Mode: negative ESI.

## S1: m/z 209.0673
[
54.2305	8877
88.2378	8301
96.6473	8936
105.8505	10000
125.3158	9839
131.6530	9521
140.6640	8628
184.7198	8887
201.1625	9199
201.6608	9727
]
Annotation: Ion formula probably C7H13O7-. Another ion of the same compound would help confirm this. Much of the strong signal is not assigned to this ion. RT = 397 s Energy setting: 53.

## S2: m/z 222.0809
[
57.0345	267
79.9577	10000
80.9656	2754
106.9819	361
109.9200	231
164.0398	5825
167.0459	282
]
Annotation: Probably not a sample metabolite as such: calcium adduct ion, CaC10H16NO2-. Estimated probability 0.73. RT = 400 s Energy setting: 53.

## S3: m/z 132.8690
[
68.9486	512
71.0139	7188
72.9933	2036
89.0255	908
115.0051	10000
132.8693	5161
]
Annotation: No confident match or formula. The spectrum may be mixed. RT = 404 s Energy setting: 53.

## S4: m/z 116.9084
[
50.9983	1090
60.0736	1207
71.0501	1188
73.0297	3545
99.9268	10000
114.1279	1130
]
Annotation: Not annotated. The spectrum may be mixed. RT = 404 s Energy setting: 53.

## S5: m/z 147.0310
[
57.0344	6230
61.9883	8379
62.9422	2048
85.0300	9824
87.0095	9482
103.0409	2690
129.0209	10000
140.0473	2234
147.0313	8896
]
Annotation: Ion formula C5H7O5-; adduct and structure open. Estimated probability 0.92. RT = 407 s Energy setting: 53.
Peaks:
- m/z 57.0344 C3H5O-
- m/z 85.0300 C4H5O2-
- m/z 87.0095 C3H3O3-
- m/z 103.0409 C4H7O3-
- m/z 147.0313 C5H7O5- (precursor)

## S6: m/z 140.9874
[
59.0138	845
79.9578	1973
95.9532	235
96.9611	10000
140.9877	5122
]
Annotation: Reads as inorganic or metal-containing ion. Estimated probability 0.80. RT = 407 s Energy setting: 53.

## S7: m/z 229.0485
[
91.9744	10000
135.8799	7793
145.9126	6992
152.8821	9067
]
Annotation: Reads as inorganic or metal-containing ion. Estimated probability 0.65. RT = 407 s Energy setting: 53.

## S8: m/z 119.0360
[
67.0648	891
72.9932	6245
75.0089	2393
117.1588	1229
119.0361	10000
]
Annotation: Ion formula probably C5H3N4-. RT = 410 s Energy setting: 53.

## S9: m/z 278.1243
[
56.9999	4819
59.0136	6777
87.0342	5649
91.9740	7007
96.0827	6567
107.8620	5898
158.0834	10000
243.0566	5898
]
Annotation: Ion formula probably C11H20NO7-. A better scan would help confirm this. RT = 410 s Energy setting: 53.

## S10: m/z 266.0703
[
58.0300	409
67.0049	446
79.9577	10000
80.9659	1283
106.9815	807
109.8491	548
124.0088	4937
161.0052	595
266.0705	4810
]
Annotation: Probably not a sample metabolite as such: calcium adduct ion, CaC11H16NO4-. Estimated probability 0.51. RT = 410 s Energy setting: 53.

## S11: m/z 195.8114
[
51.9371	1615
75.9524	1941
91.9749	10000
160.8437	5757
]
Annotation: Reads as inorganic or metal-containing ion. Estimated probability 0.65. RT = 410 s Energy setting: 53.

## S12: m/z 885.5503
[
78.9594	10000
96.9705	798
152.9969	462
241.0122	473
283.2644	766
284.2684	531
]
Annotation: Likely the lipid PI 38:4 (C47H83O13P, [M-H]-). Estimated probability 0.82. RT = 413 s Energy setting: 53.
Peaks:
- m/z 78.9594 O3P-
- m/z 96.9705 H2O4P-
- m/z 152.9969 C3H6O5P-
- m/z 241.0122 C6H10O8P-
- m/z 283.2644 C18H35O2-

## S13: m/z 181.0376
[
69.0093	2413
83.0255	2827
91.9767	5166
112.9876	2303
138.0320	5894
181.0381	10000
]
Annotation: [M-H]- of C6H6N4O3; best candidate, uncertain: 1-methyluric acid, Cn1c(=O)[nH]c2[nH]c(=O)[nH]c2c1=O. Estimated probability 0.58. RT = 414 s Energy setting: 53.
Peaks:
- m/z 69.0093 C2HN2O-
- m/z 83.0255 C3H3N2O-
- m/z 138.0320 C5H4N3O2-
- m/z 181.0381 C6H5N4O3- (precursor)
Chance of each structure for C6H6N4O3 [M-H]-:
- 1-methyluric acid, Cn1c(=O)[nH]c2[nH]c(=O)[nH]c2c1=O: 0.58
- not listed: 0.42

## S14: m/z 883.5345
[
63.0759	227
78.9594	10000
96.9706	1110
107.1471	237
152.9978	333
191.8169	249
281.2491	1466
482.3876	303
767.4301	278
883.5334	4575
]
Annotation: A weak lead: PI 38:5, C47H81O13P, [M-H]-. Estimated probability 0.65. RT = 417 s Energy setting: 53.
Peaks:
- m/z 78.9594 O3P-
- m/z 96.9706 H2O4P-
- m/z 281.2491 C18H33O2-
- m/z 883.5334 C47H80O13P- (precursor)

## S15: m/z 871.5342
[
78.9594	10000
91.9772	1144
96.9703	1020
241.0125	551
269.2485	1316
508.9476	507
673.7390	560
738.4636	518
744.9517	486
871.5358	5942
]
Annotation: Likely formula C46H81O13P ([M-H]-, ion C46H80O13P-). Estimated probability 0.71. RT = 417 s Energy setting: 53.
Peaks:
- m/z 78.9594 O3P-
- m/z 96.9703 H2O4P-
- m/z 241.0125 C6H10O8P-
- m/z 871.5358 C46H80O13P- (precursor)

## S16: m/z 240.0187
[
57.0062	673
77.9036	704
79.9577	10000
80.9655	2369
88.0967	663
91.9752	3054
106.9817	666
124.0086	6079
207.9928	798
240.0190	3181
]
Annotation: Ion formula probably C6H10NO7S-. Estimated probability 0.50. RT = 421 s Energy setting: 53.
Peaks:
- m/z 80.9655 HO3S-
- m/z 106.9817 C2H3O3S-
- m/z 124.0086 C2H6NO3S-
- m/z 207.9928 C5H6NO6S-
- m/z 240.0190 C6H10NO7S- (precursor)
Chance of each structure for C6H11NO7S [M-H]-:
- COC(=O)C(O)C(=O)NCCS(=O)(=O)O (in silico): 0.14
- not listed: 0.86

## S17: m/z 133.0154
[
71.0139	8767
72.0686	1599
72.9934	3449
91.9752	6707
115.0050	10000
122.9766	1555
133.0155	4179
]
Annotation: Neutral losses: H2O to 115.0050. RT = 424 s Energy setting: 53.

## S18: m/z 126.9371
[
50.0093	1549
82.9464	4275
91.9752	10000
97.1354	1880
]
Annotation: Reads as inorganic or metal-containing ion. Estimated probability 0.65. RT = 428 s Energy setting: 53.

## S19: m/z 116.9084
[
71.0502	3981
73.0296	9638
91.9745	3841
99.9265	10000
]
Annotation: Reads as inorganic or metal-containing ion. A better scan would help confirm this. Estimated probability 0.78. The spectrum may be mixed. RT = 431 s Energy setting: 53.

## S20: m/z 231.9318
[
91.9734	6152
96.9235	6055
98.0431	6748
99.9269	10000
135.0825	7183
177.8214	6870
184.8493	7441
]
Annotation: Reads as inorganic or metal-containing ion. Estimated probability 0.65. RT = 431 s Energy setting: 53.

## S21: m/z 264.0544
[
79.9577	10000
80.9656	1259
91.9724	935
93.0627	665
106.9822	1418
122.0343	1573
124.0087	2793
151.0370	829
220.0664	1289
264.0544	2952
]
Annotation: Ion formula probably C9H14NO6S-. A better scan would help confirm this. Estimated probability 0.86. RT = 431 s Energy setting: 53.
Peaks:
- m/z 80.9656 HO3S-
- m/z 106.9822 C2H3O3S-
- m/z 124.0087 C2H6NO3S-
- m/z 220.0664 C8H14NO4S-
- m/z 264.0544 C9H14NO6S- (precursor)

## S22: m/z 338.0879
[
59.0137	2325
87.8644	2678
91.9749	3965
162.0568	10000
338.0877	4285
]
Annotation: Ion formula probably C15H16NO8-. Estimated probability 0.70. RT = 431 s Energy setting: 53.
Peaks:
- m/z 59.0137 C2H3O2-
- m/z 162.0568 C9H8NO2-
- m/z 338.0877 C15H16NO8- (precursor)
Chance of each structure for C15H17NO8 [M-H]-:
- O=C(O)C1OC(Oc2ccc(C(=O)N3CC3)cc2)C(O)C(O)C1O (in silico): 0.06
- C=CC(=O)Nc1ccc(OC2OC(OC=O)C(O)C(O)C2O)cc1: 0.04
- C=CC(=O)Nc1ccc(OC2OC(C(=O)O)C(O)C(O)C2O)cc1: 0.03
- not listed: 0.87

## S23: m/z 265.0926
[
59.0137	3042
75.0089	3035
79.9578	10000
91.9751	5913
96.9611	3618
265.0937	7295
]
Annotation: Ion formula probably C10H17O8-. A better scan would help confirm this. RT = 434 s Energy setting: 53.

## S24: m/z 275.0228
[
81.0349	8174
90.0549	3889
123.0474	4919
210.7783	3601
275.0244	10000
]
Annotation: Ion formula probably C10H11O7S-. A better scan would help confirm this. RT = 434 s Energy setting: 53.

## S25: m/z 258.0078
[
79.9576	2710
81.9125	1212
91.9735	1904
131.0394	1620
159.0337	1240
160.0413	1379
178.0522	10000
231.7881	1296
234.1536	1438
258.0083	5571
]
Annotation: Ion formula probably C9H8NO6S-. Estimated probability 0.76. RT = 437 s Energy setting: 53.
Peaks:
- m/z 159.0337 C9H5NO2-•
- m/z 160.0413 C9H6NO2-
- m/z 178.0522 C9H8NO3-
- m/z 258.0083 C9H8NO6S- (precursor)

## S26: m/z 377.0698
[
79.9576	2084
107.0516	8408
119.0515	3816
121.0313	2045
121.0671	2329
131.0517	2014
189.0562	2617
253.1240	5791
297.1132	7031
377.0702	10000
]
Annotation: Likely formula C18H18O7S ([M-H]-, ion C18H17O7S-). RT = 437 s Energy setting: 53.

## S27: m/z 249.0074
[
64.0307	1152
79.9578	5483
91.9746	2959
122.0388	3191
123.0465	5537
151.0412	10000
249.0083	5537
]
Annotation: Likely formula C8H10O7S ([M-H]-, ion C8H9O7S-). Likely class: Organic sulfuric acids and derivatives. Estimated probability 0.86. RT = 438 s Energy setting: 53.
Peaks:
- m/z 123.0465 C7H7O2-
- m/z 151.0412 C8H7O3-
- m/z 249.0083 C8H9O7S- (precursor)
Chance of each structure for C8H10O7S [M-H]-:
- O=S(=O)(O)Oc1cc(C(O)CO)ccc1O (in silico): 0.14
- 3,4-Dihydroxyphenylglycol O-sulfate, O=S(=O)(O)Oc1ccc(C(O)CO)cc1O: 0.10
- not listed: 0.76

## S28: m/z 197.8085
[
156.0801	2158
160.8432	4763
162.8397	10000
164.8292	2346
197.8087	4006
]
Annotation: Reads as inorganic or metal-containing ion. Estimated probability 0.65. RT = 438 s Energy setting: 53.

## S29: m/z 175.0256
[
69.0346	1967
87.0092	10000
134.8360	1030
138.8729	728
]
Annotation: Ion formula probably C6H7O6-. Estimated probability 0.55. RT = 440 s Energy setting: 53.
Peaks:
- m/z 69.0346 C4H5O-
- m/z 87.0092 C3H3O3-

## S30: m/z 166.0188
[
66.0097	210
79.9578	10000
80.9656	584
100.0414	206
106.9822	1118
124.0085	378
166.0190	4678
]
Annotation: Reads as inorganic or metal-containing ion. A better scan would help confirm this. Estimated probability 0.78. RT = 441 s Energy setting: 53.

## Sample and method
Species: Rattus norvegicus
MS platform: Thermo Q Exactive Orbitrap
Material: serum
Time: 3 weeks treatment
Dose: 15 mg/kg/day
Treatment: fluoxetine
Health: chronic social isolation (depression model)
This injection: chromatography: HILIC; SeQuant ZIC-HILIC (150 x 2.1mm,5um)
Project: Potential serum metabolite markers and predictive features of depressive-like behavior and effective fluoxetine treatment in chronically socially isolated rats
